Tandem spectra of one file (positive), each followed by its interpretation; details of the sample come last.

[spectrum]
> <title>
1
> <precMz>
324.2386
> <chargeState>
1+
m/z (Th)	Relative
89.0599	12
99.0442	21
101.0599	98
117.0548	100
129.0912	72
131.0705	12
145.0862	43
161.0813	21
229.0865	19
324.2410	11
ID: [M+NH4]+ of C15H30O6; a weak lead is ethyl 3-[2-[2-(2-butoxyethoxy)ethoxy]ethoxy]propanoate, CCCCOCCOCCOCCOCCC(=O)OCC or something close to it. Observed at 7.1 min.
Peak assignments: 89.0599 C4H9O2+; 99.0442 C5H7O2+; 101.0599 C5H9O2+; 117.0548 C5H9O3+; 129.0912 C7H13O2+; 131.0705 C6H11O3+; 145.0862 C7H13O3+; 161.0813 C7H13O4+; 324.2410 C15H34NO6+ precursor
Structure candidates for C15H30O6 [M+NH4]+, most likely first: ethyl 3-[2-[2-(2-butoxyethoxy)ethoxy]ethoxy]propanoate, CCCCOCCOCCOCCOCCC(=O)OCC 0.37; CCCCOC(=O)CCOCCOCCOCCOCC (in silico) 0.03; none of these 0.60

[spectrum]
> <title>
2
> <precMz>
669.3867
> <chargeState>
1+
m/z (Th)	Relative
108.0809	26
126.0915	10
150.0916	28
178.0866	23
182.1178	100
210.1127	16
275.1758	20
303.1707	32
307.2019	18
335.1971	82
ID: Tentative composition C36H53N4O8+. Observed at 7.2 min.
Peak assignments: 108.0809 C7H10N+; 126.0915 C7H12NO+; 150.0916 C9H12NO+; 178.0866 C10H12NO2+; 182.1178 C10H16NO2+; 210.1127 C11H16NO3+; 275.1758 C16H23N2O2+; 303.1707 C17H23N2O3+; 307.2019 C17H27N2O3+; 335.1971 C18H27N2O4+

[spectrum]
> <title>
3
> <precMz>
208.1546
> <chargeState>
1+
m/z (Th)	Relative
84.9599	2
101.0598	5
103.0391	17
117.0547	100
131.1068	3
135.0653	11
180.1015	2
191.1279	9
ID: Likely formula C9H18O4 ([M+NH4]+, ion C9H22NO4+). Much of the strong signal is not assigned to this ion. Observed at 6.9 min.

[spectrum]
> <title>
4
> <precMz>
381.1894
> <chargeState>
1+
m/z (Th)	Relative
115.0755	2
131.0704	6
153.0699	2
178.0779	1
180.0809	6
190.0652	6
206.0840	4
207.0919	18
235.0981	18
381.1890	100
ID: Tentative composition C20H29O7+. A better scan would help confirm this. Observed at 6.6 min.

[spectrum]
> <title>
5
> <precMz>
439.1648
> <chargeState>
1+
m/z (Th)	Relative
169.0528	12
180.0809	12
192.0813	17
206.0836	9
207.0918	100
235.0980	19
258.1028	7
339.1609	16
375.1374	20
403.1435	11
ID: Likely formula C22H23ClN6O2 ([M+H]+, ion C22H24ClN6O2+). Likely class: Azoles. Observed at 7.0 min.
Peak assignments: 169.0528 C8H10ClN2+; 180.0809 C13H10N+; 192.0813 C14H10N+; 207.0918 C14H11N2+; 235.0980 C14H11N4+; 258.1028 C17H12N3+; 339.1609 C22H19N4+; 403.1435 C22H20ClN6+ (2 H2O lost)
Structure candidates for C22H23ClN6O2 [M+H]+, most likely first: CCCC(O)c1nc(Cl)c(CO)n1Cc1ccc(-c2ccccc2-c2nn[nH]n2)cc1 0.16; CC(O)CCc1nc(Cl)c(CO)n1Cc1ccc(-c2ccccc2-c2nn[nH]n2)cc1 0.14; none of these 0.70

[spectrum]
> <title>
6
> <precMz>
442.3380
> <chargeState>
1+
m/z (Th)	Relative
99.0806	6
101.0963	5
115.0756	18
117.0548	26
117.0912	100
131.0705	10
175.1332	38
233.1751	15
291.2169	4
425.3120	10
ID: Tentatively PPG (7), CC(O)COC(C)COC(C)COC(C)COC(C)COC(C)COC(C)CO (C21H44O8, [M+NH4]+). Likely class: Organooxygen compounds. Observed at 7.1 min.
Peak assignments: 99.0806 C6H11O+; 101.0963 C6H13O+; 115.0756 C6H11O2+; 117.0548 C5H9O3+; 117.0912 C6H13O2+; 131.0705 C6H11O3+; 175.1332 C9H19O3+; 233.1751 C12H25O4+; 425.3120 C21H45O8+ (NH3 lost)
Structure candidates for C21H44O8 [M+NH4]+, most likely first: PPG (7), CC(O)COC(C)COC(C)COC(C)COC(C)COC(C)COC(C)CO 0.66; CC(O)COCC(C)OCC(C)OCC(C)OCC(C)OCC(C)OCC(C)O 0.04; none of these 0.30

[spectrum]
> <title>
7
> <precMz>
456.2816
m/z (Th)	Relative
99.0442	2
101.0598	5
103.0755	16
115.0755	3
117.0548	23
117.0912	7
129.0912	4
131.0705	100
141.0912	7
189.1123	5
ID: Likely formula C20H38O10 ([M+NH4]+, ion C20H42NO10+). Observed at 7.2 min.
Peak assignments: 101.0598 C5H9O2+; 103.0755 C5H11O2+; 117.0548 C5H9O3+; 117.0912 C6H13O2+; 129.0912 C7H13O2+; 131.0705 C6H11O3+; 141.0912 C8H13O2+; 189.1123 C9H17O4+

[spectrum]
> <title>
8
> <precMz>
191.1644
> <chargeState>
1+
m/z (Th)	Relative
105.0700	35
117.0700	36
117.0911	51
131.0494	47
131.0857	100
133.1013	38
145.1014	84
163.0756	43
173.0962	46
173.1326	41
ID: Likely formula C10H22O3 ([M+H]+, ion C10H23O3+). Much of the strong signal is not assigned to this ion. Observed at 6.7 min.

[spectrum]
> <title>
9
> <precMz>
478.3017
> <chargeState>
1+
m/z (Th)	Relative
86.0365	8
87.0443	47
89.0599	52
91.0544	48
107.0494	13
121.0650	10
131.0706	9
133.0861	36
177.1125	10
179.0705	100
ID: Tentatively OCCOCCOCCOCCOCCOCCOCCOCCOCc1ccccc1 (C23H40O9, [M+NH4]+). Likely class: Benzene and substituted derivatives. A better scan would help confirm this. Observed at 6.8 min.
Peak assignments: 87.0443 C4H7O2+; 89.0599 C4H9O2+; 91.0544 C7H7+; 107.0494 C7H7O+; 121.0650 C8H9O+; 131.0706 C6H11O3+; 177.1125 C8H17O4+; 179.0705 C10H11O3+
Structure candidates for C23H40O9 [M+NH4]+, most likely first: OCCOCCOCCOCCOCCOCCOCCOCCOCc1ccccc1 0.58; OCCOCCOCCOCCOCCOCCOCCOCC(O)Cc1ccccc1 0.03; none of these 0.39

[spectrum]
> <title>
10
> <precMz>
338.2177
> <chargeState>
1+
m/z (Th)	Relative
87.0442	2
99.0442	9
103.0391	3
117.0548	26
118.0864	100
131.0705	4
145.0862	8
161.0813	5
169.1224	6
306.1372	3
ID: Tentative composition C15H32NO7+. Observed at 6.7 min.
Peak assignments: 99.0442 C5H7O2+; 117.0548 C5H9O3+; 118.0864 C5H12NO2+; 131.0705 C6H11O3+; 145.0862 C7H13O3+; 161.0813 C7H13O4+; 169.1224 C10H17O2+

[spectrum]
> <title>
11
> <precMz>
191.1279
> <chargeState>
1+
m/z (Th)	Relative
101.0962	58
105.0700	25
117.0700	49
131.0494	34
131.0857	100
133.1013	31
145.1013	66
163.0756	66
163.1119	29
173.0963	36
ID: By mass alone: 101.0962 C6H13O+. Formula: undetermined. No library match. Observed at 6.6 min.

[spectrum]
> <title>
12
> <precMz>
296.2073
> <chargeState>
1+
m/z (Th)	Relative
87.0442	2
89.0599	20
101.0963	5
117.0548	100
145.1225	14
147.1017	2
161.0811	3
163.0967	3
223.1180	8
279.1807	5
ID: Tentatively methyl 2-[2-[2-(2-butoxyethoxy)ethoxy]ethoxy]acetate, CCCCOCCOCCOCCOCC(=O)OC (C13H26O6, [M+NH4]+). Observed at 7.1 min.
Peak assignments: 89.0599 C4H9O2+; 101.0963 C6H13O+; 117.0548 C5H9O3+; 145.1225 C8H17O2+; 223.1180 C9H19O6+ (C4H11N lost); 279.1807 C13H27O6+ (NH3 lost)
Structure candidates for C13H26O6 [M+NH4]+, most likely first: methyl 2-[2-[2-(2-butoxyethoxy)ethoxy]ethoxy]acetate, CCCCOCCOCCOCCOCC(=O)OC 0.66; none of these 0.34

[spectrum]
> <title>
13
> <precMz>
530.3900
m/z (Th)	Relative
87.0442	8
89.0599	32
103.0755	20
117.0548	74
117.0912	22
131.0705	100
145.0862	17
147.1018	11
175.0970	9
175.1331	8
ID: Likely formula C25H52O10 ([M+NH4]+, ion C25H56NO10+). A better scan would help confirm this. Observed at 7.1 min.
Peak assignments: 87.0442 C4H7O2+; 89.0599 C4H9O2+; 103.0755 C5H11O2+; 117.0548 C5H9O3+; 117.0912 C6H13O2+; 131.0705 C6H11O3+; 145.0862 C7H13O3+; 147.1018 C7H15O3+; 175.0970 C8H15O4+; 175.1331 C9H19O3+

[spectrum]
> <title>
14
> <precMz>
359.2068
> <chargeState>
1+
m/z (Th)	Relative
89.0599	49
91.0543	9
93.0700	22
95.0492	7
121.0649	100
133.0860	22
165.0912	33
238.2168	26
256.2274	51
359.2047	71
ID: By mass alone: 121.0649 C8H9O+, 95.0492 C6H7O+, 93.0700 C7H9+, 91.0543 C7H7+, 89.0599 C4H9O2+. Possible markers: 89.0599 (polyethylene glycol unit). Formula: undetermined. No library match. Observed at 6.6 min.

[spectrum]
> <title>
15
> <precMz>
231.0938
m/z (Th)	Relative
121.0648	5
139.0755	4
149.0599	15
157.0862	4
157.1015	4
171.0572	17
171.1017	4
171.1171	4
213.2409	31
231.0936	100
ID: Tentative composition C14H16OP+. A better scan would help confirm this. Observed at 6.7 min.

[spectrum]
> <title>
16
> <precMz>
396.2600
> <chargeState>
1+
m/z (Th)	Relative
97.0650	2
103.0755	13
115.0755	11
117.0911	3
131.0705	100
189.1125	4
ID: Tentative composition C18H38NO8+. Observed at 6.5 min.
Peak assignments: 103.0755 C5H11O2+; 115.0755 C6H11O2+; 131.0705 C6H11O3+

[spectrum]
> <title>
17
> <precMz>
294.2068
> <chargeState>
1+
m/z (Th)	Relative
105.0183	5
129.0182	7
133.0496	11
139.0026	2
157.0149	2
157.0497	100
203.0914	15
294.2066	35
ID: Composition C17H28NO3+; not identified further. A better scan would help confirm this. Much of the strong signal is not assigned to this ion. Observed at 6.8 min.

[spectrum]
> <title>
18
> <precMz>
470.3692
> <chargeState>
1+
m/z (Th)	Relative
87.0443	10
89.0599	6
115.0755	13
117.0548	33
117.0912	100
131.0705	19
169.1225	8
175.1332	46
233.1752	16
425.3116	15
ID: Likely formula C23H48O8 ([M+NH4]+, ion C23H52NO8+). A better scan would help confirm this. Observed at 7.0 min.
Peak assignments: 87.0443 C4H7O2+; 89.0599 C4H9O2+; 115.0755 C6H11O2+; 117.0548 C5H9O3+; 117.0912 C6H13O2+; 131.0705 C6H11O3+; 169.1225 C10H17O2+; 175.1332 C9H19O3+; 233.1752 C12H25O4+; 425.3116 C21H45O8+ (C2H7N lost)
Structure candidates for C23H48O8 [M+NH4]+, most likely first: CCOC(C)COC(C)COC(C)COC(C)COC(C)COC(C)COC(C)CO 0.19; CCOCC(C)OCC(C)OCC(C)OCC(C)OCC(C)OCC(C)OCC(C)O 0.18; none of these 0.63

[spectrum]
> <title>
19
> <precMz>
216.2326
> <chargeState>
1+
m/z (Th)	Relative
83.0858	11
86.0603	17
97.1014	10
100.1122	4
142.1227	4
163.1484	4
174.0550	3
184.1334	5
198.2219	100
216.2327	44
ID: A weak lead: SPB 13:0;O, C13H29NO, [M+H]+. Observed at 6.8 min.
Peak assignments: 83.0858 C6H11+; 97.1014 C7H13+; 100.1122 C6H14N+; 198.2219 C13H28N+ (H2O lost); 216.2327 C13H30NO+ precursor

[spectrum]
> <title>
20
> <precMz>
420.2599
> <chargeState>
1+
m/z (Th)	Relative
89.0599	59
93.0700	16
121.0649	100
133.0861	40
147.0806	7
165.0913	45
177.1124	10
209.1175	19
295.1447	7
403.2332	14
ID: Likely OCCOCCOCCOCCOCCOCCOCCOc1ccccc1 (C20H34O8, [M+NH4]+). Likely class: Phenol ethers. Observed at 6.7 min.
Peak assignments: 89.0599 C4H9O2+ (piece *CCOCCO); 93.0700 C7H9+; 121.0649 C8H9O+ (piece *CCOc1ccccc1); 147.0806 C10H11O+; 165.0913 C10H13O2+ (piece *CCOCCOc1ccccc1); 177.1124 C8H17O4+ (piece *CCOCCOCCOCCO); 209.1175 C12H17O3+ (piece *CCOCCOCCOc1ccccc1); 403.2332 C20H35O8+ (NH3 lost)
Structure candidates for C20H34O8 [M+NH4]+, most likely first: OCCOCCOCCOCCOCCOCCOCCOc1ccccc1 0.78; none of these 0.22

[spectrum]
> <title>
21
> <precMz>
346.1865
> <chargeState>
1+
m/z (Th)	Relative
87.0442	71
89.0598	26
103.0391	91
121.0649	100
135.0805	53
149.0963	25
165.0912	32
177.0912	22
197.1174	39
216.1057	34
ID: [M+NH4]+ of C16H24O7; a weak lead is O=C(O)COCCOCCOCCOCCOc1ccccc1 or something close to it. Observed at 6.6 min.
Peak assignments: 87.0442 C4H7O2+; 89.0598 C4H9O2+; 103.0391 C4H7O3+; 121.0649 C8H9O+; 135.0805 C9H11O+; 149.0963 C10H13O+; 165.0912 C10H13O2+; 177.0912 C11H13O2+; 197.1174 C11H17O3+
Structure candidates for C16H24O7 [M+NH4]+, most likely first: O=C(O)COCCOCCOCCOCCOc1ccccc1 0.22; none of these 0.78

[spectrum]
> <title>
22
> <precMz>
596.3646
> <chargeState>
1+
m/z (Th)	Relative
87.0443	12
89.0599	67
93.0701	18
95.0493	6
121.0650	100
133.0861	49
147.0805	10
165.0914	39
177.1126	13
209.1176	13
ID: Likely OCCOCCOCCOCCOCCOCCOCCOCCOCCOCCOCCOc1ccccc1 (C28H50O12, [M+NH4]+). Likely class: Phenol ethers. Observed at 7.1 min.
Peak assignments: 87.0443 C4H7O2+; 89.0599 C4H9O2+ (piece *CCOCCO); 93.0701 C7H9+; 95.0493 C6H7O+ (piece *Oc1ccccc1); 121.0650 C8H9O+ (piece *CCOc1ccccc1); 147.0805 C10H11O+; 165.0914 C10H13O2+ (piece *CCOCCOc1ccccc1); 177.1126 C8H17O4+ (piece *CCOCCOCCOCCO); 209.1176 C12H17O3+ (piece *CCOCCOCCOc1ccccc1)
Structure candidates for C28H50O12 [M+NH4]+, most likely first: OCCOCCOCCOCCOCCOCCOCCOCCOCCOCCOCCOc1ccccc1 0.77; none of these 0.23

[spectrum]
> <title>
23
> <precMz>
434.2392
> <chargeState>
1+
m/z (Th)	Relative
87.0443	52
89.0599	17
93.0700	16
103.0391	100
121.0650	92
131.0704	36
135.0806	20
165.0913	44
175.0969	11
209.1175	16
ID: Tentatively O=C(O)COCCOCCOCCOCCOCCOCCOc1ccccc1 (C20H32O9, [M+NH4]+). Observed at 6.9 min.
Peak assignments: 87.0443 C4H7O2+; 89.0599 C4H9O2+; 93.0700 C7H9+; 103.0391 C4H7O3+; 121.0650 C8H9O+; 131.0704 C6H11O3+; 135.0806 C9H11O+; 165.0913 C10H13O2+; 175.0969 C8H15O4+; 209.1175 C12H17O3+
Structure candidates for C20H32O9 [M+NH4]+, most likely first: O=C(O)COCCOCCOCCOCCOCCOCCOc1ccccc1 0.53; none of these 0.47

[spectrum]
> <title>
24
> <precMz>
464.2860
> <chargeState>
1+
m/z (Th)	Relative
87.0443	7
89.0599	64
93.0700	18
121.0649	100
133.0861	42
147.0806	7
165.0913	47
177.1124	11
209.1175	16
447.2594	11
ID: Tentatively OCCOCCOCCOCCOCCOCCOCCOCCOc1ccccc1 (C22H38O9, [M+NH4]+). Likely class: Phenol ethers. Observed at 6.9 min.
Peak assignments: 87.0443 C4H7O2+; 89.0599 C4H9O2+; 93.0700 C7H9+; 121.0649 C8H9O+; 147.0806 C10H11O+; 165.0913 C10H13O2+; 177.1124 C8H17O4+; 209.1175 C12H17O3+; 447.2594 C22H39O9+ (NH3 lost)
Structure candidates for C22H38O9 [M+NH4]+, most likely first: OCCOCCOCCOCCOCCOCCOCCOCCOc1ccccc1 0.68; none of these 0.32

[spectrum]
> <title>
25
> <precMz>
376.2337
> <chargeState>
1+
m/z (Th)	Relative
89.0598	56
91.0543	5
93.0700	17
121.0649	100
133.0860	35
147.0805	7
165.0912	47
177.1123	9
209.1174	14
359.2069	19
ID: Likely OCCOCCOCCOCCOCCOCCOc1ccccc1 (C18H30O7, [M+NH4]+). Likely class: Phenol ethers. Observed at 6.6 min.
Peak assignments: 89.0598 C4H9O2+ (piece *CCOCCO); 91.0543 C7H7+; 93.0700 C7H9+; 121.0649 C8H9O+ (piece *CCOc1ccccc1); 147.0805 C10H11O+; 165.0912 C10H13O2+ (piece *CCOCCOc1ccccc1); 177.1123 C8H17O4+ (piece *CCOCCOCCOCCO); 359.2069 C18H31O7+ (NH3 lost)
Structure candidates for C18H30O7 [M+NH4]+, most likely first: OCCOCCOCCOCCOCCOCCOc1ccccc1 0.78; none of these 0.22

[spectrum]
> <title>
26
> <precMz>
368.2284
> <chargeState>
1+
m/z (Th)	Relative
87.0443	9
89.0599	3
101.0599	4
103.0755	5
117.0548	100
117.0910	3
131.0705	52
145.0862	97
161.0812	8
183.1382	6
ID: Likely formula C16H30O8 ([M+NH4]+, ion C16H34NO8+). Observed at 6.8 min.
Peak assignments: 87.0443 C4H7O2+; 101.0599 C5H9O2+; 103.0755 C5H11O2+; 117.0548 C5H9O3+; 131.0705 C6H11O3+; 145.0862 C7H13O3+; 161.0812 C7H13O4+; 183.1382 C11H19O2+
Structure candidates for C16H30O8 [M+NH4]+, most likely first: CCOC(=O)CCOCCOCCOCCOCCC(=O)OCC 0.16; C=CCOCCOCCOCCOCCOCCOCC(=O)OC 0.10; C=CCOCCOCCOCCOCCOCCOCCC(=O)O 0.06; C=COCCOCCOCCOCCOCCOCCC(=O)OC 0.04; none of these 0.64

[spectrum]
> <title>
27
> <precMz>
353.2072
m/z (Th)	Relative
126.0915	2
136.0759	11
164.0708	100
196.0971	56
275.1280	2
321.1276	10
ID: Tentative composition C18H29N2O5+. Observed at 6.7 min.
Peak assignments: 136.0759 C8H10NO+; 164.0708 C9H10NO2+; 196.0971 C10H14NO3+

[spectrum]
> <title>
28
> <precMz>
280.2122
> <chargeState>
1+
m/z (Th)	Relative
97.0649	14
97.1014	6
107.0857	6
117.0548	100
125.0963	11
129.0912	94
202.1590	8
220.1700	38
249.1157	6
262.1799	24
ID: Likely formula C13H26O5 ([M+NH4]+, ion C13H30NO5+). A better scan would help confirm this. Observed at 7.0 min.
Peak assignments: 97.0649 C6H9O+; 97.1014 C7H13+; 107.0857 C8H11+; 117.0548 C5H9O3+; 125.0963 C8H13O+; 129.0912 C7H13O2+

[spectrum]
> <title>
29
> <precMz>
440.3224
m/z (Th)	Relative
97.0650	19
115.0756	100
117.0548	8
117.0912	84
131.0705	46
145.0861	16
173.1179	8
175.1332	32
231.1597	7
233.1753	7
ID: Likely formula C21H42O8 ([M+NH4]+, ion C21H46NO8+). Likely class: Organooxygen compounds. A better scan would help confirm this. Observed at 7.2 min.
Peak assignments: 97.0650 C6H9O+; 115.0756 C6H11O2+; 117.0548 C5H9O3+; 117.0912 C6H13O2+; 131.0705 C6H11O3+; 145.0861 C7H13O3+; 173.1179 C9H17O3+; 175.1332 C9H19O3+; 231.1597 C12H23O4+; 233.1753 C12H25O4+
Structure candidates for C21H42O8 [M+NH4]+, most likely first: CC(O)COC(C)COC(C)COC(C)COC(C)COC(C)COCC1CO1 (in silico) 0.11; none of these 0.89

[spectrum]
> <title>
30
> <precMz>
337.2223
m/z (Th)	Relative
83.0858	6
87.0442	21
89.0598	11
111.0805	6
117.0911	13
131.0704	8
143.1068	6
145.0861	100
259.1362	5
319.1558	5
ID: Tentative composition C16H33O7+. This ion alone may not settle the call. Observed at 6.7 min.
Peak assignments: 83.0858 C6H11+; 87.0442 C4H7O2+; 89.0598 C4H9O2+; 111.0805 C7H11O+; 117.0911 C6H13O2+; 131.0704 C6H11O3+; 143.1068 C8H15O2+; 145.0861 C7H13O3+

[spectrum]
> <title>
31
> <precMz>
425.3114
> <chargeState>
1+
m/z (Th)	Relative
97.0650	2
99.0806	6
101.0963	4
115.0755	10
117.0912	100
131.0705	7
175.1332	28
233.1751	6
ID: Tentatively PPG (7), CC(O)COC(C)COC(C)COC(C)COC(C)COC(C)COC(C)CO (C21H44O8, [M+H]+). Likely class: Organooxygen compounds. Observed at 7.0 min.
Peak assignments: 99.0806 C6H11O+; 115.0755 C6H11O2+; 117.0912 C6H13O2+; 131.0705 C6H11O3+; 175.1332 C9H19O3+; 233.1751 C12H25O4+
Structure candidates for C21H44O8 [M+H]+, most likely first: PPG (7), CC(O)COC(C)COC(C)COC(C)COC(C)COC(C)COC(C)CO 0.57; CC(O)COCC(C)OCC(C)OCC(C)OCC(C)OCC(C)OCC(C)O 0.07; OCCCOCCCOCCCOCCCOCCCOCCCOCCCO 0.06; none of these 0.30

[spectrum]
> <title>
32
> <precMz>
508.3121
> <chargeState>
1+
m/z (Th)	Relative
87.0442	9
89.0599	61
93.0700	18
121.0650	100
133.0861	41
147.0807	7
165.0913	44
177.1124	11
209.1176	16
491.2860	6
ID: Likely OCCOCCOCCOCCOCCOCCOCCOCCOCCOc1ccccc1 (C24H42O10, [M+NH4]+). Likely class: Phenol ethers. Observed at 6.9 min.
Peak assignments: 87.0442 C4H7O2+; 89.0599 C4H9O2+ (piece *CCOCCO); 93.0700 C7H9+; 121.0650 C8H9O+ (piece *CCOc1ccccc1); 147.0807 C10H11O+; 165.0913 C10H13O2+ (piece *CCOCCOc1ccccc1); 177.1124 C8H17O4+ (piece *CCOCCOCCOCCO); 209.1176 C12H17O3+ (piece *CCOCCOCCOc1ccccc1); 491.2860 C24H43O10+ (NH3 lost)
Structure candidates for C24H42O10 [M+NH4]+, most likely first: OCCOCCOCCOCCOCCOCCOCCOCCOCCOc1ccccc1 0.76; none of these 0.24

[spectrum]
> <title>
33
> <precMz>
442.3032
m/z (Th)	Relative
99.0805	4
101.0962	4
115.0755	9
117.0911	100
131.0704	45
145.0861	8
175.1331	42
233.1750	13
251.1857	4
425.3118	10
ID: By mass alone: 145.0861 C7H13O3+, 131.0704 C6H11O3+, 117.0911 C6H13O2+, 115.0755 C6H11O2+. Formula: undetermined. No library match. Observed at 6.9 min.

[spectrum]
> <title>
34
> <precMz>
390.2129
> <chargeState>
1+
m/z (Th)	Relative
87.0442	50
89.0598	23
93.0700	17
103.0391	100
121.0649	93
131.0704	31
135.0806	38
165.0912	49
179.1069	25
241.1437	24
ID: Tentatively O=C(O)COCCOCCOCCOCCOCCOc1ccccc1 (C18H28O8, [M+NH4]+). Observed at 6.8 min.
Peak assignments: 87.0442 C4H7O2+; 89.0598 C4H9O2+; 93.0700 C7H9+; 103.0391 C4H7O3+; 121.0649 C8H9O+; 131.0704 C6H11O3+; 135.0806 C9H11O+; 165.0912 C10H13O2+; 179.1069 C11H15O2+; 241.1437 C13H21O4+
Structure candidates for C18H28O8 [M+NH4]+, most likely first: O=C(O)COCCOCCOCCOCCOCCOc1ccccc1 0.53; none of these 0.47

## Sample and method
Source given for the study: environmental samples
MS platform: Q Exactive
Sample: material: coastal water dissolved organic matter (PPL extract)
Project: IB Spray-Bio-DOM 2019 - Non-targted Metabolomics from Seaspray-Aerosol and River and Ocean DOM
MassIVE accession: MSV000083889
